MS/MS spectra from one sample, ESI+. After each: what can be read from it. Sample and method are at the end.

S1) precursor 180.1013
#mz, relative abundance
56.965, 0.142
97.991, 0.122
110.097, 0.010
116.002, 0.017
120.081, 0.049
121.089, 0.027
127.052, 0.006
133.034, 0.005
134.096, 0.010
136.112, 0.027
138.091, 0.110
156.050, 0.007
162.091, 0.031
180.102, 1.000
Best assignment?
Ion formula probably C10H14NO2+. Observed at 4.2 min.

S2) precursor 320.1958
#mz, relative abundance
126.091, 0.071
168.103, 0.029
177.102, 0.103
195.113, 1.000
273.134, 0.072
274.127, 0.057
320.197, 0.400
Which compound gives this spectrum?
Tentative formulas, best first: C17H26N3O3+, score 0.84. Top candidate: [M+H]+ of C17H25N3O3. Assuming C17H26N3O3+: fragments: 195.113 C10H15N2O2+, 177.102 C10H13N2O+, 126.091 C7H12NO+. Observed at 3.4 min.

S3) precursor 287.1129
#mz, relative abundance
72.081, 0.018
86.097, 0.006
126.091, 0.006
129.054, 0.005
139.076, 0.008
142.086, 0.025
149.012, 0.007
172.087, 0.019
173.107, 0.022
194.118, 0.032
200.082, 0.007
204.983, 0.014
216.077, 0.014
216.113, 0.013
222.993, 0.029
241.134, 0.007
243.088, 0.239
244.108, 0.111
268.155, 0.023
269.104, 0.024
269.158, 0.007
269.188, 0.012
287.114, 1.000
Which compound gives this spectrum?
[M+H]+ of C14H14N4O3; best candidate, uncertain: 10-(2-hydroxyethyl)-7,8-dimethylbenzo[g]pteridine-2,4-dione, Cc1cc2nc3c(=O)[nH]c(=O)nc-3n(CCO)c2cc1C. Class: Pteridines and derivatives. Confidence 0.62. Observed at 3.3 min.
Peaks:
- 287.114 C14H15N4O3+ precursor
- 269.104 C14H13N4O2+
- 244.108 C13H14N3O2+
- 243.088 C12H11N4O2+
- 216.113 C12H14N3O+
- 216.077 C11H10N3O2+
- 173.107 C11H13N2+
- 172.087 C10H10N3+
- 72.081 C4H10N+
Ranked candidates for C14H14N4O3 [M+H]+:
- 0.62 10-(2-hydroxyethyl)-7,8-dimethylbenzo[g]pteridine-2,4-dione, Cc1cc2nc3c(=O)[nH]c(=O)nc-3n(CCO)c2cc1C
- 0.38 none of these

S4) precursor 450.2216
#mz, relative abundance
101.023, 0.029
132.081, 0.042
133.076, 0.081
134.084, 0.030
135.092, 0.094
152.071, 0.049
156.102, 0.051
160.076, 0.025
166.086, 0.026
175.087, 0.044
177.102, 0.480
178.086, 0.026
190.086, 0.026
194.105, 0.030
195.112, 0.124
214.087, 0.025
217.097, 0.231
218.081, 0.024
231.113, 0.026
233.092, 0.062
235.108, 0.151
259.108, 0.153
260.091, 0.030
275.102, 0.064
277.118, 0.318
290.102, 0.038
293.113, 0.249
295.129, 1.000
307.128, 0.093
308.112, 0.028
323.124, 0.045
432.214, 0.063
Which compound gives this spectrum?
Ion formula probably C22H32N3O7+. Confidence 0.70. Observed at 4.0 min.
Peaks:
- 432.214 C22H30N3O6+
- 323.124 C15H19N2O6+
- 307.128 C15H19N2O5+
- 295.129 C14H19N2O5+
- 293.113 C14H17N2O5+
- 277.118 C14H17N2O4+
- 275.102 C14H15N2O4+
- 259.108 C14H15N2O3+
- 235.108 C12H15N2O3+
- 233.092 C12H13N2O3+
- 217.097 C12H13N2O2+
- 195.112 C10H15N2O2+
- 177.102 C10H13N2O+
- 175.087 C10H11N2O+
- 156.102 C8H14NO2+
- 152.071 C8H10NO2+
- 135.092 C8H11N2+
- 133.076 C8H9N2+
- 132.081 C9H10N+

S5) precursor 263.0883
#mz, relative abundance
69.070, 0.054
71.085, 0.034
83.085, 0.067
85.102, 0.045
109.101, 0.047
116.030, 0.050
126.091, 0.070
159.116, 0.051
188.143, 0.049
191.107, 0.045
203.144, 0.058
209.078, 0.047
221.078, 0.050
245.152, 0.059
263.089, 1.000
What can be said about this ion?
Ion formula probably C12H16NaO5+. Another ion of the same compound would help confirm this. Confidence 0.72. Observed at 3.7 min.
Peaks:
- 263.089 C12H16NaO5+ precursor
- 221.078 C10H14NaO4+
- 209.078 C9H14NaO4+
- 109.101 C8H13+
- 85.102 C6H13+
- 83.085 C6H11+
- 71.085 C5H11+
- 69.070 C5H9+

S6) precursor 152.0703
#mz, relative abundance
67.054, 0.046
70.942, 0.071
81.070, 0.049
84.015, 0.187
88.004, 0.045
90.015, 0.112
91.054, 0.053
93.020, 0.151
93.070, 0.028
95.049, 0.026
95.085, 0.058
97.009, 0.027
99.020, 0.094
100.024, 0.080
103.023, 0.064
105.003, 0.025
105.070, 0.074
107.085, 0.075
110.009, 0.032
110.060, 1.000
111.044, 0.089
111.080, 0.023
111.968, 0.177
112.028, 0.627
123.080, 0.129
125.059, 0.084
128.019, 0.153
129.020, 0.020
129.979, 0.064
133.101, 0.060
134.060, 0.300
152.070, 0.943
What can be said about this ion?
[M+H]+ of C8H9NO2; a weak lead is Acetaminophen, CC(=O)Nc1ccc(O)cc1 or something close to it. Confidence 0.52. Observed at 3.8 min.
Peaks:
- 152.070 C8H10NO2+ precursor
- 134.060 C8H8NO+
- 125.059 C7H9O2+
- 111.044 C6H7O2+
- 110.060 C6H8NO+
- 93.020 C5H3NO+•
- 91.054 C7H7+
- 81.070 C6H9+
- 67.054 C5H7+
Ranked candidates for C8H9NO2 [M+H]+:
- 0.23 Acetaminophen, CC(=O)Nc1ccc(O)cc1
- 0.77 none of these

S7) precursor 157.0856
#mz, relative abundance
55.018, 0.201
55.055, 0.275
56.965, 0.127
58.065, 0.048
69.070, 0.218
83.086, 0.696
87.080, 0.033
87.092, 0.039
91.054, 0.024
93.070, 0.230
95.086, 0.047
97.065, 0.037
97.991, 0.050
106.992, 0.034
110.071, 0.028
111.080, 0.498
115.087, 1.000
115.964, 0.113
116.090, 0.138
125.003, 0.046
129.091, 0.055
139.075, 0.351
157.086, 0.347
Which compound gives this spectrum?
Composition C8H13O3+; not identified further. Confidence 1.00. Observed at 3.5 min.
Peaks:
- 157.086 C8H13O3+ precursor
- 139.075 C8H11O2+
- 129.091 C7H13O2+
- 111.080 C7H11O+
- 95.086 C7H11+
- 93.070 C7H9+
- 83.086 C6H11+
- 69.070 C5H9+
- 55.055 C4H7+
- 55.018 C3H3O+

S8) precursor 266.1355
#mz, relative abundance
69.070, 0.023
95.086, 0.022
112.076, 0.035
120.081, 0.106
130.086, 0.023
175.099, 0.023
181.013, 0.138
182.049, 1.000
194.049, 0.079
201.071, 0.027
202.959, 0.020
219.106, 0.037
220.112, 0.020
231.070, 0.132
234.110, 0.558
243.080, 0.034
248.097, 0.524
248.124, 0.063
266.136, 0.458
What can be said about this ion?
Precursor loses CH4O to 234.110. Observed at 3.5 min.

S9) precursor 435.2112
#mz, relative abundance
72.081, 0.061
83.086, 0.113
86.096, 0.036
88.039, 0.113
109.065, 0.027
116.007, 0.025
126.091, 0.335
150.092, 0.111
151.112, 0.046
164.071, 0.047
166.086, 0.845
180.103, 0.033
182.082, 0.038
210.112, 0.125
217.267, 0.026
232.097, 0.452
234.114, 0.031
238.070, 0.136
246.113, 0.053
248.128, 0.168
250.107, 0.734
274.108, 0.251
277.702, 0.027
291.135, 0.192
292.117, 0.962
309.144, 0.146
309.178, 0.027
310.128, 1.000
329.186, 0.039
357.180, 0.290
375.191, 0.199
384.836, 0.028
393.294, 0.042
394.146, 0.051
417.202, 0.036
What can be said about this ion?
Ion formula probably C22H31N2O7+. Confidence 0.80. Observed at 3.5 min.
Peaks:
- 375.191 C20H27N2O5+
- 357.180 C20H25N2O4+
- 310.128 C15H20NO6+
- 309.144 C15H21N2O5+
- 274.108 C15H16NO4+
- 250.107 C13H16NO4+
- 248.128 C14H18NO3+
- 246.113 C14H16NO3+
- 238.070 C11H12NO5+
- 232.097 C13H14NO3+
- 210.112 C11H16NO3+
- 166.086 C9H12NO2+
- 164.071 C9H10NO2+
- 151.112 C10H15O+
- 150.092 C9H12NO+
- 126.091 C7H12NO+
- 88.039 C3H6NO2+
- 83.086 C6H11+
- 72.081 C4H10N+

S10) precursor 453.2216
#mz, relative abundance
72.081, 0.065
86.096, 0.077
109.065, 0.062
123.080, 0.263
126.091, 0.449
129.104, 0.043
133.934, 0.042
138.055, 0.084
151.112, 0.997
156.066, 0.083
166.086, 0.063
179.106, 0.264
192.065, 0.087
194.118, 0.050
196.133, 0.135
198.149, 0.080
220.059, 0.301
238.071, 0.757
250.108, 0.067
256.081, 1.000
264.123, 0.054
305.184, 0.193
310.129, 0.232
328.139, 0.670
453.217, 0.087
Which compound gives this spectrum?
Ion C22H33N2O8+, likely [M+H]+ of C22H32N2O8; structure open. Confidence 0.75. Observed at 3.2 min.
Peaks:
- 328.139 C15H22NO7+
- 310.129 C15H20NO6+
- 264.123 C14H18NO4+
- 256.081 C11H14NO6+
- 250.108 C13H16NO4+
- 238.071 C11H12NO5+
- 220.059 C11H10NO4+
- 198.149 C11H20NO2+
- 196.133 C11H18NO2+
- 194.118 C11H16NO2+
- 192.065 C10H10NO3+
- 179.106 C11H15O2+
- 166.086 C9H12NO2+
- 156.066 C7H10NO3+
- 151.112 C10H15O+
- 138.055 C7H8NO2+
- 126.091 C7H12NO+
- 123.080 C8H11O+
- 109.065 C7H9O+
- 86.096 C5H12N+
- 72.081 C4H10N+

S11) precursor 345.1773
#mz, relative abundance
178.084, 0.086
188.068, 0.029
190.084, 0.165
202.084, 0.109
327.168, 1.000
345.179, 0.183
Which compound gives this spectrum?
Precursor loses H2O to 327.168. Tentative formulas, best first: C17H26N2NaO4+, score 0.33. Observed at 3.9 min.

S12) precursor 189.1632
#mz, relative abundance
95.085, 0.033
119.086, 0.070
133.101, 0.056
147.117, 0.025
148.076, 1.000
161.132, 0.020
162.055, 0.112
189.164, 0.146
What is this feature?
Ion formula probably C14H21+. May be an in-source fragment. Much of the strong signal is not assigned to this ion. Observed at 4.1 min.

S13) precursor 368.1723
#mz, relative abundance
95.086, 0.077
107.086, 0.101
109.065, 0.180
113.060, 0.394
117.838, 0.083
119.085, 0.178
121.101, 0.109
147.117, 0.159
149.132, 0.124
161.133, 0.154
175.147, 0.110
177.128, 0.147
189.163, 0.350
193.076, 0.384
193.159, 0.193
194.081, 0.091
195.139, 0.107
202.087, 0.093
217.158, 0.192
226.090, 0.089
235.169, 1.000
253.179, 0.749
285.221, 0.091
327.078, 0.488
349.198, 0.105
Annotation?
Small ions: 161.133 C12H17+, 149.132 C11H17+, 147.117 C11H15+, 121.101 C9H13+, 119.085 C9H11+, 113.060 C6H9O2+, 109.065 C7H9O+, 107.086 C8H11+, 95.086 C7H11+. Observed at 4.1 min.

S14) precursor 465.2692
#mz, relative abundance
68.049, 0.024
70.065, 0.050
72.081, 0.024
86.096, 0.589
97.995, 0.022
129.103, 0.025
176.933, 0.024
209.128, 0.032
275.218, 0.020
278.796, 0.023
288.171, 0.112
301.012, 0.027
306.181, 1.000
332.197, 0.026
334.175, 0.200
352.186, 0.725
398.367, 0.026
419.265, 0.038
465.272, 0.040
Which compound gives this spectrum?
Ion C23H37N4O6+, likely [M+H]+ of C23H36N4O6; structure open. Confidence 0.77. Observed at 3.1 min.
Peaks:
- 465.272 C23H37N4O6+ precursor
- 352.186 C17H26N3O5+
- 334.175 C17H24N3O4+
- 306.181 C16H24N3O3+
- 288.171 C16H22N3O2+
- 86.096 C5H12N+
- 70.065 C4H8N+

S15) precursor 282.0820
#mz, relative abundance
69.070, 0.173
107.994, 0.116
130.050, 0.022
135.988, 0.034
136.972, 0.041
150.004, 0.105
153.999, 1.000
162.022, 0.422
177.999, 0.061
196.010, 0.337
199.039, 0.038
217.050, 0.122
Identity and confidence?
Tentative formulas, best first: C10H20NO4S2+, score 0.78. Top candidate: [M+H]+ of C10H19NO4S2. Assuming C10H20NO4S2+: assigned ions: 196.010 C5H10NO3S2+, 177.999 C5H8NO2S2+, 162.022 C5H8NO3S+, 153.999 C3H8NO2S2+, 150.004 C4H8NOS2+, 136.972 C3H5O2S2+, 107.994 C2H6NS2+, 69.070 C5H9+. Observed at 3.5 min.

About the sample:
Source: Felis chaus
Acquired on: Q Exactive
Run details: method: LC-MS/MS, Q Exactive, DDA; material: feces; extract: 50% methanol
Dataset: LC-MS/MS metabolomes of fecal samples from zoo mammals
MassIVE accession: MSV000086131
